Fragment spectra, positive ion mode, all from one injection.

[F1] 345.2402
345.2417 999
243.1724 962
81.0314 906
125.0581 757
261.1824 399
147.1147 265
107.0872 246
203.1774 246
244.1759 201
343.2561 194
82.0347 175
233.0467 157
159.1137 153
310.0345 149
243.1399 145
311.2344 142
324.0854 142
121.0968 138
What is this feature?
Ion formula probably C20H34NaO3+. Elutes at 6.4 min.

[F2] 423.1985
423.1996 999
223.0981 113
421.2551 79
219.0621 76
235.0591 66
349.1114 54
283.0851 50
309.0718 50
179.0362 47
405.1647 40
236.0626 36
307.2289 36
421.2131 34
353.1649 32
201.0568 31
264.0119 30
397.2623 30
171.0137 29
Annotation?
Ion formula probably C20H32NaO8+. A better scan would help confirm this. Elutes at 6.4 min.

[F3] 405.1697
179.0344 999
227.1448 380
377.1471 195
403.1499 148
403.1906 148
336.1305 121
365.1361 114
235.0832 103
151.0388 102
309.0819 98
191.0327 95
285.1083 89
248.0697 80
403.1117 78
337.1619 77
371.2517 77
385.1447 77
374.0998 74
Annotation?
Ion formula probably C25H25O5+. Elutes at 6.4 min.

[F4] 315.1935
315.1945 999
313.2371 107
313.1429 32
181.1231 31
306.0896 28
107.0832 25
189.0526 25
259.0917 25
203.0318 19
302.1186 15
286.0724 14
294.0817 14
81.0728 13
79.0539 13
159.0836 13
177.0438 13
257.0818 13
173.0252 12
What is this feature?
Ion formula C18H28NaO3+; adduct and structure open. Another ion of the same compound would help confirm this. Elutes at 6.4 min.

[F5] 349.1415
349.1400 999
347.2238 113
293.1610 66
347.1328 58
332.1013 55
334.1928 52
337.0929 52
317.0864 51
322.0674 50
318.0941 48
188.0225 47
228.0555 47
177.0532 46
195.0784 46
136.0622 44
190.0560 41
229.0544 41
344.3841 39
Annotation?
Ion formula C20H22NaO4+; adduct and structure open. Another ion of the same compound would help confirm this. Elutes at 6.4 min.

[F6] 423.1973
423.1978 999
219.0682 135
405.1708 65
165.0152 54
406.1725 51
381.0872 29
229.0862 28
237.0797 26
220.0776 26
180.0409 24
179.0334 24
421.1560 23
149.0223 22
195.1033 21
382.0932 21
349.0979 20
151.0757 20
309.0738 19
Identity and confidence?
Ion formula probably C20H32NaO8+. A better scan would help confirm this. Elutes at 6.4 min.

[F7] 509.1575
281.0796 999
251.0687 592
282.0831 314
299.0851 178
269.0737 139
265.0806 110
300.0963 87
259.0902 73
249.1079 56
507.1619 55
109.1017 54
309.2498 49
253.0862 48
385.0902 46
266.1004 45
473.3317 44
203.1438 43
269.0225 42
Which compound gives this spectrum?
Ion C29H26NaO7+, likely [M+Na]+ of C29H26O7; structure open. A better scan would help confirm this. Elutes at 6.4 min.
Peak formulas, by exact mass: 109.1017 C8H13+; 203.1438 C14H19O+; 251.0687 C14H12NaO3+; 253.0862 C16H13O3+

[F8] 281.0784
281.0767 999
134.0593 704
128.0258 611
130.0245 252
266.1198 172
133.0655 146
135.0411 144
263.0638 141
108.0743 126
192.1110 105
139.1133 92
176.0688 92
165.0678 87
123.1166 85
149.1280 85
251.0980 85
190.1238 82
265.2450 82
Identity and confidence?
By mass alone: 123.1166 C9H15+. No confident formula. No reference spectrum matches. Elutes at 6.4 min.

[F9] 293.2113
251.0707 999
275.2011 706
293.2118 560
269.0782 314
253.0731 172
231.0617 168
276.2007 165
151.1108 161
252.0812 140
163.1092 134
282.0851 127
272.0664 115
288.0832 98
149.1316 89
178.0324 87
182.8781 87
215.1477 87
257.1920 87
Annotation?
Ion formula probably C18H29O3+. Much of the strong signal is not assigned to this ion. Elutes at 6.4 min.

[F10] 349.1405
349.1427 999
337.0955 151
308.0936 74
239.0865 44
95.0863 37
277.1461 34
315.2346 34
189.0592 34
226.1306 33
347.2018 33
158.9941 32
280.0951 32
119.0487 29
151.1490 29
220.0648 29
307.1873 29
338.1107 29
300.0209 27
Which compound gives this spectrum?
Ion formula C20H22NaO4+; adduct and structure open. Another ion of the same compound would help confirm this. Elutes at 6.4 min.

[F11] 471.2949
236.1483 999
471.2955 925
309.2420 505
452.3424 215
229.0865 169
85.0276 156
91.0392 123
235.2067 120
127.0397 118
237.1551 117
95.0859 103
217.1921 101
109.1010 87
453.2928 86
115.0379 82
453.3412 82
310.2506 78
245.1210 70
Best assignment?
The ion at 236.1483 would be the monomer if this is a proton-bound dimer. Losses from the precursor: C6H10O5 to 309.2420. By mass alone: 127.0397 C6H7O3+, 109.1010 C8H13+, 95.0859 C7H11+, 91.0392 C3H7O3+. No confident formula. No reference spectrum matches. Elutes at 6.4 min.

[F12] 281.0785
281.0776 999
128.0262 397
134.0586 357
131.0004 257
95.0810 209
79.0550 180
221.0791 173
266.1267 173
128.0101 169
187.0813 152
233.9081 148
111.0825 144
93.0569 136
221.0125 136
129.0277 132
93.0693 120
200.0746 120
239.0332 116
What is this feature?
Ion formula probably C15H14NaO4+. A better scan would help confirm this. Elutes at 6.5 min.

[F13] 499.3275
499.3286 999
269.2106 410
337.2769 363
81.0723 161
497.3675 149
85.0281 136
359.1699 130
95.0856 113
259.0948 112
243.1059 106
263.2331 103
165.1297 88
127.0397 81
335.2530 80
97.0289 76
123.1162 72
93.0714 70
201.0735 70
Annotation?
Ion formula probably C27H47O8+. Elutes at 6.6 min.

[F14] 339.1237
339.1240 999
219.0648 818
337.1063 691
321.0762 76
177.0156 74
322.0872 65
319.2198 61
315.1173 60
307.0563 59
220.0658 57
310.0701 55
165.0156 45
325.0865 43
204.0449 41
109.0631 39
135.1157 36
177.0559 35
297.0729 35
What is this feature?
Ion C20H19O5+, likely [M+H]+ of C20H18O5; structure open. A better scan would help confirm this. Elutes at 6.7 min.
Peak formulas, by exact mass: 219.0648 C12H11O4+; 339.1240 C20H19O5+ (precursor)
Possible structures for C20H18O5 [M+H]+ (probability): CC1(C)C=Cc2c(cc(O)c(C(=O)C=Cc3ccc(O)cc3)c2O)O1, p=8%; CC1(C)C=Cc2c(cc(O)c3c2OC(c2ccc(O)cc2)CC3=O)O1, p=3%; other, p=89%

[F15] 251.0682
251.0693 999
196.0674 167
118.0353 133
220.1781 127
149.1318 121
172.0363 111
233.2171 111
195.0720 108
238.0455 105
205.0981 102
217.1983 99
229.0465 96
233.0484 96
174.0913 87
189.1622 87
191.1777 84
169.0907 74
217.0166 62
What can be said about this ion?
Ion formula C14H12NaO3+; adduct and structure open. Another ion of the same compound would help confirm this. Elutes at 6.7 min.

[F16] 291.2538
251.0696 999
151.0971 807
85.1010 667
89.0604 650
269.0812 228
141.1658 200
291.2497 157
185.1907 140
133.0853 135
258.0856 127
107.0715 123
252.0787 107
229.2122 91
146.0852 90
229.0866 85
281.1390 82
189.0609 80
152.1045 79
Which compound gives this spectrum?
Ion C16H35O4+, likely [M+H]+ of C16H34O4; structure open. Likely class: Organooxygen compounds. Elutes at 6.7 min.
Peak formulas, by exact mass: 85.1010 C6H13+; 151.0971 C6H15O4+; 185.1907 C12H25O+; 291.2497 C16H35O4+ (precursor)
Possible structures for C16H34O4 [M+H]+ (probability): 2-[2-(2-decoxyethoxy)ethoxy]ethanol, CCCCCCCCCCOCCOCCOCCO, p=15%; other, p=85%

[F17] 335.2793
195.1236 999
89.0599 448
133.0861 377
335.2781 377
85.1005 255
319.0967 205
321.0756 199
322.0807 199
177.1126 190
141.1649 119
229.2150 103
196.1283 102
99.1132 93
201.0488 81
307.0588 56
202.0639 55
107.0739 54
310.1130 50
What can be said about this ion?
Ion C18H39O5+, likely [M+H]+ of C18H38O5; structure open. A better scan would help confirm this. Elutes at 6.7 min.
Peak formulas, by exact mass: 85.1005 C6H13+; 195.1236 C8H19O5+; 335.2781 C18H39O5+ (precursor)
Possible structures for C18H38O5 [M+H]+ (probability): 2-[2-[2-(2-decoxyethoxy)ethoxy]ethoxy]ethanol, CCCCCCCCCCOCCOCCOCCOCCO, p=27%; 2-[2-[2-[2-(3-methylnonoxy)ethoxy]ethoxy]ethoxy]ethanol, CCCCCCC(C)CCOCCOCCOCCOCCO, p=3%; 2-[2-[2-[2-(2-methylnonoxy)ethoxy]ethoxy]ethoxy]ethanol, CCCCCCCC(C)COCCOCCOCCOCCO, p=3%; other, p=67%

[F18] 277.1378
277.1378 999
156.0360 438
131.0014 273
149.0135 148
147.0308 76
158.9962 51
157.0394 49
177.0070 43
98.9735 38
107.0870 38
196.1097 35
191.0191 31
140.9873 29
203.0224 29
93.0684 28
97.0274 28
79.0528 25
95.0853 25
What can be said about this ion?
By mass alone: 95.0853 C7H11+. No confident formula. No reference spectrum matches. Elutes at 6.8 min.

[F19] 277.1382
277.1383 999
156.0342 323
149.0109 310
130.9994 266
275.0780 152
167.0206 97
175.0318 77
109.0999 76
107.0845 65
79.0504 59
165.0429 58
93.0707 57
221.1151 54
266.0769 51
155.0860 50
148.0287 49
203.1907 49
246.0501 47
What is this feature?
By mass alone: 155.0860 C12H11+. No confident formula. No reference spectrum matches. Elutes at 6.8 min.

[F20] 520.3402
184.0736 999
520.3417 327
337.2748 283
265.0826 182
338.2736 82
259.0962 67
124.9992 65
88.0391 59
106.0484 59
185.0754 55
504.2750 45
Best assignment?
A weak lead: LPC 18:2, C26H50NO7P, [M+H]+. Elutes at 6.8 min.
Peak formulas, by exact mass: 88.0391 C3H6NO2+; 124.9992 C2H6O4P+; 184.0736 C5H15NO4P+; 259.0962 C15H15O4+; 265.0826 C10H18O6P+; 337.2748 C21H37O3+; 520.3417 C26H51NO7P+ (precursor)

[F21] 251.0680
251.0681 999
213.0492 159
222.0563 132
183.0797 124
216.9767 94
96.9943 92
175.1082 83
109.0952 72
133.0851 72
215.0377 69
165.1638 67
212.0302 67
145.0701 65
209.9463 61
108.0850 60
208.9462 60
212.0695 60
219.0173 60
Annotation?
Ion formula C14H12NaO3+; adduct and structure open. Another ion of the same compound would help confirm this. Elutes at 6.9 min.

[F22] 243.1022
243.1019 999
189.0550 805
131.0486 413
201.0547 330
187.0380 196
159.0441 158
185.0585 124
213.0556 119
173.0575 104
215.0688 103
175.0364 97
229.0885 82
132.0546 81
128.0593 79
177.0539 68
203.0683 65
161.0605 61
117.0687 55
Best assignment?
Ion formula C15H15O3+; adduct and structure open. A better scan would help confirm this. Elutes at 6.9 min.
Peak formulas, by exact mass: 131.0486 C9H7O+; 159.0441 C10H7O2+ (C5H8O lost); 161.0605 C10H9O2+ (C5H6O lost); 177.0539 C10H9O3+ (C5H6 lost); 187.0380 C11H7O3+ (C4H8 lost); 189.0550 C11H9O3+ (C4H6 lost); 201.0547 C12H9O3+ (C3H6 lost); 213.0556 C13H9O3+ (C2H6 lost); 243.1019 C15H15O3+ (precursor)
Possible structures for C15H16O4 [M+H-H2O]+ (probability): Auraptenol, C=C(C)C(O)Cc1c(OC)ccc2ccc(=O)oc12, p=12%; Micromarin F, COc1ccc2ccc(=O)oc2c1CC=C(C)CO, p=8%; other, p=80%

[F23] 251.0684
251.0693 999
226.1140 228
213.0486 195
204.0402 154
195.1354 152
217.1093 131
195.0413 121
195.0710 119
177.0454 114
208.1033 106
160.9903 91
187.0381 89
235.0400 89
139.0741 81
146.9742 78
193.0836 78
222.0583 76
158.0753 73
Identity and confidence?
Ion formula C14H12NaO3+; adduct and structure open. Another ion of the same compound would help confirm this. Elutes at 6.9 min.

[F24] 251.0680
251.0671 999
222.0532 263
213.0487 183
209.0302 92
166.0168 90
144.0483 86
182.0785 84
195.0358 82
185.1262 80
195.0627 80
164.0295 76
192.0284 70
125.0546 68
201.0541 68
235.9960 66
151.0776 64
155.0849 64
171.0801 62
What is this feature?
Ion formula C14H12NaO3+; adduct and structure open. Another ion of the same compound would help confirm this. Elutes at 6.9 min.

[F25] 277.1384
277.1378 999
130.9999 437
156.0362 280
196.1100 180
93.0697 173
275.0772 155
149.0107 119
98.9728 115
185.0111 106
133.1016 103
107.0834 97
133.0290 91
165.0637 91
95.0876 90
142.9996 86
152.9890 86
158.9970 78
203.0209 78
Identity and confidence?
By mass alone: 133.1016 C10H13+, 93.0697 C7H9+. No confident formula. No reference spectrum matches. Elutes at 7.0 min.

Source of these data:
Organism or sample type: Citrus sinensis
Acquired on: maXis 4G
Preparation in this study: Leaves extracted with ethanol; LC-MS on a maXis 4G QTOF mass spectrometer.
Extract: ethanol
Material: leaf
Method: maXis 4G LC-MS
Study: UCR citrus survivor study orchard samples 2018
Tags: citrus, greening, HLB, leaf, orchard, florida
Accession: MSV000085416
